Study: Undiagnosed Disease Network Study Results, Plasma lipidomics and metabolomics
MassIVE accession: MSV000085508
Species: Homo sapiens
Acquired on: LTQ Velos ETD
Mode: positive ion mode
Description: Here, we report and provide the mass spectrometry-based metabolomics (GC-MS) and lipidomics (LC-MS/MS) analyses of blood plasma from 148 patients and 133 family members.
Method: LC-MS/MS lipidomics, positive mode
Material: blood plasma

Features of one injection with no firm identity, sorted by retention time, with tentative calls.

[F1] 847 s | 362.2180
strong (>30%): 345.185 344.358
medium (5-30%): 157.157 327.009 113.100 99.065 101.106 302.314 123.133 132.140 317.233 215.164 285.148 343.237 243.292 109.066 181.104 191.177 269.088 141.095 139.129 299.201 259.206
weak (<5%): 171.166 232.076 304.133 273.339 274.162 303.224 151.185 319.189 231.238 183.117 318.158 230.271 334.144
Composition C17H32NO7+; not identified further. This scan alone may not settle the call. Much of the strong signal is not assigned to this ion.

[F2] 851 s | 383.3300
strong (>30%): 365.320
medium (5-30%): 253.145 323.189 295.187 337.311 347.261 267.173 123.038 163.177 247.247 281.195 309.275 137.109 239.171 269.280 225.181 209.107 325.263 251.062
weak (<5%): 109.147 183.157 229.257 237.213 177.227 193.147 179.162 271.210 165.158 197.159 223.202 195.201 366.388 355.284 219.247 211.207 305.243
Best ion formula, uncertain: C27H43O+. This scan alone may not settle the call.
Structure candidates, most likely first: 7-dehydrodesmosterol, CC(C)=CCCC(C)C1CCC2C3=CC=C4CC(O)CCC4(C)C3CCC21C as [M+H]+ 0.34; CC(C)CCCC(C)C1CCC2C3=CC=C4CC(O)CCC4(C)C3=CCC21C as [M+H]+ 0.03; cholesta-5,7-dien-3beta,24S-diol, CC(C)C(O)CCC(C)C1CCC2C3=CC=C4CC(O)CCC4(C)C3CCC21C as [M+H-H2O]+ 0.03; other 0.60
Assigned peaks: 365.320 = C27H41+ loss of H2O

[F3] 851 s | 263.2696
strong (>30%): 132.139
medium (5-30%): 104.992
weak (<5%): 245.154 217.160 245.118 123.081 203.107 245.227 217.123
Best ion formula, uncertain: C14H35N2O2+.
Assigned peaks: 132.139 = C7H18NO+ loss of C7H17NO

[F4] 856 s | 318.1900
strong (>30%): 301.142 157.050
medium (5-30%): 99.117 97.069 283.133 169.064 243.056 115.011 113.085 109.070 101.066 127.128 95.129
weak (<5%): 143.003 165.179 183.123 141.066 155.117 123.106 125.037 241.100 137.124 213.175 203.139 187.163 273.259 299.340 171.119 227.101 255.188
Composition C15H28NO6+; not identified further. This scan alone may not settle the call. Much of the strong signal is not assigned to this ion.

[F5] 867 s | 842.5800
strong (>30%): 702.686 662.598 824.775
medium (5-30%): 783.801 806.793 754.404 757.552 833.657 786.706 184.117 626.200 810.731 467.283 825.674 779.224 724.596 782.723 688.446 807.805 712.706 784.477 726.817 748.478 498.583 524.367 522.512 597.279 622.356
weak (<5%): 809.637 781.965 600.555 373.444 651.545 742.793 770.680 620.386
Best ion formula, uncertain: C50H76N5O6+. Another ion of the same compound would help confirm this. Much of the strong signal is not assigned to this ion.

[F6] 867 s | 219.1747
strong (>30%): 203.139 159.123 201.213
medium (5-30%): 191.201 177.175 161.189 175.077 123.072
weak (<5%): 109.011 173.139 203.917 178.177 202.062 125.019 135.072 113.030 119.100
Best ion formula, uncertain: C15H23O+. This scan alone may not settle the call. Much of the strong signal is not assigned to this ion.

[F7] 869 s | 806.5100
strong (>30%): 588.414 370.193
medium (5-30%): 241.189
Ion C48H69N3NaO6+, likely [M+Na]+ of C48H69N3O6; structure open. This scan alone may not settle the call.
Structure candidates for C48H69N3O6 [M+Na]+, most likely first: Irganox 3114, CC(C)(C)c1cc(Cn2c(=O)n(Cc3cc(C(C)(C)C)c(O)c(C(C)(C)C)c3)c(=O)n(Cc3cc(C(C)(C)C)c(O)c(C(C)(C)C)c3)c2=O)cc(C(C)(C)C)c1O 0.30; other 0.70
Assigned peaks: 241.189 = C11H26N2NaO2+; 370.193 = C24H24N3O+; 588.414 = C35H55N3NaO3+

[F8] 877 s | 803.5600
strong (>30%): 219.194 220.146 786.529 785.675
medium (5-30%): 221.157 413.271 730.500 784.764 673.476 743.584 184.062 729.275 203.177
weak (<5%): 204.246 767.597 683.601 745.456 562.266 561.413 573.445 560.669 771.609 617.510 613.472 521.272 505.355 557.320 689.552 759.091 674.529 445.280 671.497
[M+NH4]+ of C48H69N3O6; a weak lead is Irganox 3114, CC(C)(C)c1cc(Cn2c(=O)n(Cc3cc(C(C)(C)C)c(O)c(C(C)(C)C)c3)c(=O)n(Cc3cc(C(C)(C)C)c(O)c(C(C)(C)C)c3)c2=O)cc(C(C)(C)C)c1O or something close to it. What was isolated is the M+2 isotope of that ion.
